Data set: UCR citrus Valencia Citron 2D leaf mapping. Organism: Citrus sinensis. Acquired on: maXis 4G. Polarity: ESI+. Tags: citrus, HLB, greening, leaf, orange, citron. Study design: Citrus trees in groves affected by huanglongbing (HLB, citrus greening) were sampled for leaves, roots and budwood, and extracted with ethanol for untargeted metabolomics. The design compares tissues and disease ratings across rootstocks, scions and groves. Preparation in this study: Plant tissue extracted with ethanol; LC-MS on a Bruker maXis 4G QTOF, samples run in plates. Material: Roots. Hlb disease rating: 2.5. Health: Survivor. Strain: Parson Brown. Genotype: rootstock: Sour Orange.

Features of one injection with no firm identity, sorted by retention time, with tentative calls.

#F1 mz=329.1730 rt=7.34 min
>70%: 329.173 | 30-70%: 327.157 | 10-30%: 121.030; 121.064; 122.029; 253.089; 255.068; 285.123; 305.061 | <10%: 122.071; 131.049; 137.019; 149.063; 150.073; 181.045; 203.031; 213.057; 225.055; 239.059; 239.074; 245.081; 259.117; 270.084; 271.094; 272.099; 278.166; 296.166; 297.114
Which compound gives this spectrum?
Best ion formula, uncertain: C18H26NaO4+. This scan alone may not settle the call.

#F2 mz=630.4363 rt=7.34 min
>70%: 630.439 [C37H60NO7+ precursor] | 10-30%: 612.426 [C37H58NO6+ (loss of H2O)] | <10%: 131.085 [C10H11+]; 133.101 [C10H13+]; 135.117 [C10H15+]; 145.103; 147.118 [C11H15+]; 159.116; 173.135; 185.134 [C14H17+]; 187.151; 199.150 [C15H19+]; 201.165 [C15H21+]; 215.181 [C16H23+]; 295.243 [C22H31+]; 433.311; 485.254; 492.337 [C28H46NO6+ (loss of C9H14O)]; 493.352 [C29H49O6+ (loss of C8H11NO)]; 497.307; 506.311 [C28H44NO7+ (loss of C9H16)]; 510.357 [C32H48NO4+ (loss of C5H12O3)]; 557.357; 557.857; 594.444; 608.385; 613.425; 627.356
What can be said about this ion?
Best ion formula, uncertain: C37H60NO7+. Confidence 0.60.
Candidates for C37H59NO7 [M+H]+, with the chance of each: CC(=O)OCC1(C)C(OC(C)=O)CCC2(C)C1CCC1(C)C2CC=C2C3C(C(=O)NC(C)CO)(CCC(C)C3(C)O)CCC21C (38%); CC(=O)OCC1(C)C(OC(C)=O)CCC2(C)C1CCC1(C)C2CC=C2C3C(C(=O)NCCCO)(CCC(C)C3(C)O)CCC21C (12%); not listed (50%)

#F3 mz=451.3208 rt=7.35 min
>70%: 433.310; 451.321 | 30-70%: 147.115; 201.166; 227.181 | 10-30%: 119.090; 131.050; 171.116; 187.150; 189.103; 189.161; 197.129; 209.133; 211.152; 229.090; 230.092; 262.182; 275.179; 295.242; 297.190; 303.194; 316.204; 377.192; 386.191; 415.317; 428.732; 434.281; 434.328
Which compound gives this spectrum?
Best ion formula, uncertain: C30H43O3+.

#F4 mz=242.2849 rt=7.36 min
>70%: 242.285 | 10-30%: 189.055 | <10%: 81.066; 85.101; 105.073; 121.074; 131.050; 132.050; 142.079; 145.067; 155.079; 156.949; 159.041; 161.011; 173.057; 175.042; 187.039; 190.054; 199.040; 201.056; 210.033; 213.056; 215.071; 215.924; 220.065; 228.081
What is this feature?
Best ion formula, uncertain: C16H36N+. This scan alone may not settle the call.

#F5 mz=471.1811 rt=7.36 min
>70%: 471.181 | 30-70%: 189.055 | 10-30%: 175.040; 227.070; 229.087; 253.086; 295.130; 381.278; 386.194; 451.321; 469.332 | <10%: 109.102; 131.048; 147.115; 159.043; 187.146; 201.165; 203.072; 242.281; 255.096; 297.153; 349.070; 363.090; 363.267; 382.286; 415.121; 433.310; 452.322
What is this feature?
C29H27O6+; most likely C29H26O6 as [M+H]+. No structure assigned.

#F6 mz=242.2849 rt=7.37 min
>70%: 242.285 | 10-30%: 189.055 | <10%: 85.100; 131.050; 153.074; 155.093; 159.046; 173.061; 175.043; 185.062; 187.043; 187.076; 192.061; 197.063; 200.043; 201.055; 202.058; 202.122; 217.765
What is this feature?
The ion is C16H36N+. This scan alone may not settle the call.

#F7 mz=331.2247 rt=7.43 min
>70%: 81.030 [C3H6NaO+]; 243.171 [C15H24NaO+ (loss of C4H8O2)] | 30-70%: 111.043 [C4H8NaO2+]; 331.224 [C19H32NaO3+ precursor] | 10-30%: 93.069; 95.085; 107.087 [C8H11+]; 129.057; 145.021; 147.116; 149.059; 163.147; 195.055; 203.180 [C15H23+ (loss of C4H9NaO3)]; 229.087; 244.174; 261.187 [C17H25O2+ (loss of C2H7NaO)]; 329.139 | <10%: 84.959; 109.105; 222.080; 227.061; 230.088; 239.143; 289.082; 306.202; 308.978; 315.186
What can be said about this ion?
Best ion formula, uncertain: C19H32NaO3+. Class: Prenol lipids. Confidence 0.71.
Candidates for C19H32O3 [M+Na]+, with the chance of each: CC1=CC2C(CC1OC(=O)C(C)C)C(C)CCC2C(C)(C)O (22%); not listed (78%)

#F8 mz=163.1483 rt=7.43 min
>70%: 163.148 [C12H19+ precursor] | 10-30%: 79.055 [C6H7+ (loss of C6H12)]; 81.070 [C6H9+ (loss of C6H10)]; 107.085 [C8H11+ (loss of C4H8)] | <10%: 80.061; 82.070; 93.069 [C7H9+ (loss of C5H10)]; 95.089; 106.075; 108.089; 119.059; 121.102 [C9H13+ (loss of C3H6)]; 122.103; 126.995; 131.078; 135.122; 139.970; 148.094; 161.034
Annotation?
The ion is C12H19+. This scan alone may not settle the call. Confidence 0.95.

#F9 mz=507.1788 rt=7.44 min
>70%: 507.177 [C30H28NaO6+ precursor] | 30-70%: 265.083 [C15H14NaO3+] | <10%: 251.069; 259.097; 266.084; 281.081; 299.094; 505.229
Identity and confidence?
Best ion formula, uncertain: C30H28NaO6+. Confidence 0.86.

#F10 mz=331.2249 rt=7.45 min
>70%: 243.171 [C15H24NaO+ (loss of C4H8O2)] | 30-70%: 111.040; 331.228 [C19H32NaO3+ precursor] | 10-30%: 81.029; 147.117 [C11H15+ (loss of C8H17NaO3)]; 163.148 [C12H19+ (loss of C7H13NaO3)]; 181.038; 203.181 [C15H23+ (loss of C4H9NaO3)]; 221.195; 273.075 | <10%: 81.069 [C6H9+]; 82.034; 99.041 [C3H8NaO2+]; 107.086 [C8H11+]; 112.002; 123.120; 161.120; 163.028; 169.049; 187.047; 190.061; 229.087; 244.182; 261.196; 272.154; 285.159; 317.092; 317.119
Identity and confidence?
Best ion formula, uncertain: C19H32NaO3+. Class: Prenol lipids. This scan alone may not settle the call. Confidence 0.69.
Candidates for C19H32O3 [M+Na]+, with the chance of each: CC1=CC2C(CC1OC(=O)C(C)C)C(C)CCC2C(C)(C)O (14%); not listed (86%)

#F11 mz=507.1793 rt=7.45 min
>70%: 507.178 [C30H28NaO6+ precursor] | 30-70%: 265.084 [C15H14NaO3+] | <10%: 251.070; 266.088; 267.083; 281.079 [C15H14NaO4+]; 299.095; 504.202; 505.230
Annotation?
Best ion formula, uncertain: C30H28NaO6+. This scan alone may not settle the call. Confidence 0.84.

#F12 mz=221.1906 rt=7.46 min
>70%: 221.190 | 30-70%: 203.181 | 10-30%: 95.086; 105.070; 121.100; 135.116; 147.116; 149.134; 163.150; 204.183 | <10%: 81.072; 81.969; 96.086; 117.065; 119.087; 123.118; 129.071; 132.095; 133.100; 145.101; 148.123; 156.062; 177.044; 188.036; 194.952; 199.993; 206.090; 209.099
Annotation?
The ion is C15H25O+.

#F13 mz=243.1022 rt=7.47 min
>70%: 189.054 [C11H9O3+ (loss of C4H6)]; 243.103 [C15H15O3+ precursor] | 30-70%: 131.049 [C9H7O+ (loss of C6H8O2)] | 10-30%: 159.042; 201.053; 213.052 | <10%: 128.061; 143.077; 149.021; 169.065 [C12H9O+ (loss of C3H6O2)]; 173.067; 175.037; 183.082 [C13H11O+ (loss of C2H4O2)]; 185.063; 185.094; 186.066; 187.020; 187.039 [C11H7O3+ (loss of C4H8)]; 187.075 [C12H11O2+ (loss of C3H4O)]; 194.081; 197.061; 203.182; 211.061; 212.081; 213.081; 214.063; 229.089; 239.055
Identity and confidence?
The ion is C15H15O3+. This scan alone may not settle the call. Confidence 0.94.

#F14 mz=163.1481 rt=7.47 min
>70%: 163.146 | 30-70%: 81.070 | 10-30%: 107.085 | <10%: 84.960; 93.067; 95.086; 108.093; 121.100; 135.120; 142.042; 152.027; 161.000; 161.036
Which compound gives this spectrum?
Mass differences fit C4H8 to 107.085, C5H8 to 95.086. Candidate ion formulas, none certain: C12H19+ (48% of fragment height). If C12H19+: fragments: 107.085 C8H11+, 95.086 C7H11+, 81.070 C6H9+. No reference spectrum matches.

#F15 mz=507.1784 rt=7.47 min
>70%: 507.178 [C30H28NaO6+ precursor] | 30-70%: 265.085 | 10-30%: 251.069 [C14H12NaO3+]; 281.080 | <10%: 186.061; 197.026; 199.075; 213.055 [C13H9O3+]; 219.115; 229.089; 236.141; 259.092; 264.138; 266.087; 269.082; 282.078; 283.095 [C15H16NaO4+]; 285.050; 286.074; 287.067 [C17H12NaO3+]; 290.905; 292.101; 299.094 [C17H15O5+]; 362.891; 379.114; 386.102; 504.265; 505.226
What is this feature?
Best ion formula, uncertain: C30H28NaO6+. This scan alone may not settle the call. Confidence 0.84.

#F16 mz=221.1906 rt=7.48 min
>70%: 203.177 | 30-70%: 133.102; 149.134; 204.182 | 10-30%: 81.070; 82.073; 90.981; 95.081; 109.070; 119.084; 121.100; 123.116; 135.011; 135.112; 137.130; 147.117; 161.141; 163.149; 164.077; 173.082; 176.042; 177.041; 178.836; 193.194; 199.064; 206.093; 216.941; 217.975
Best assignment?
Low-mass fragments fit 149.134 C11H17+, 133.102 C10H13+. No confident formula. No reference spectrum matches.

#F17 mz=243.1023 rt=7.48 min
>70%: 189.054 [C11H9O3+ (loss of C4H6)]; 243.102 [C15H15O3+ precursor] | 30-70%: 131.048 | 10-30%: 175.039 [C10H7O3+ (loss of C5H8)]; 187.040 [C11H7O3+ (loss of C4H8)]; 190.059; 201.053; 213.052 | <10%: 114.051; 129.071 [C10H9+ (loss of C5H6O3)]; 138.993; 143.045; 147.047; 155.088; 159.044 [C10H7O2+ (loss of C5H8O)]; 161.058; 171.044 [C11H7O2+ (loss of C4H8O)]; 173.055; 177.054 [C10H9O3+ (loss of C5H6)]; 185.062; 187.018; 187.080; 197.063; 200.083; 203.068; 212.084; 219.130; 229.086 [C14H13O3+ (loss of CH2)]
What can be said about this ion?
The ion is C15H15O3+. This scan alone may not settle the call. Confidence 0.94.

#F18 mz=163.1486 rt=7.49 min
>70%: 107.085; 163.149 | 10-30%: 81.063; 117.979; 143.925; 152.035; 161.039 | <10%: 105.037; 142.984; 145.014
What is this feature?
The ion is C12H19+. This scan alone may not settle the call.

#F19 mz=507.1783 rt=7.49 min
>70%: 281.079 [C15H14NaO4+] | 30-70%: 251.073 [C16H11O3+]; 507.175 [C30H28NaO6+ precursor] | 10-30%: 175.039 [C10H7O3+]; 265.084 [C15H14NaO3+]; 282.083; 299.089 [C15H16NaO5+] | <10%: 203.068 [C10H12NaO3+]; 229.048; 243.101; 249.113; 259.100; 260.088; 264.076; 266.118; 274.898; 275.074; 296.086; 309.984; 321.109 [C18H18NaO4+ (loss of C12H10O2)]; 352.365; 371.104 [C25H16NaO2+ (loss of C5H12O4)]; 376.123; 386.114; 448.838; 471.833; 482.119; 505.200
Which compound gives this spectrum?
C30H28NaO6+; most likely C30H28O6 as [M+Na]+. No structure assigned. This scan alone may not settle the call. Confidence 0.80.
Candidates for C30H28O6 [M+Na]+, with the chance of each: COc1ccc2ccc(=O)oc2c1C=CC1(C)CCC(C)=CC1c1c(OC)ccc2ccc(=O)oc12 (14%); COc1ccc2ccc(=O)oc2c1C=CC1(C)CC(C)C=CC1c1c(OC)ccc2ccc(=O)oc12 (9%); not listed (77%)
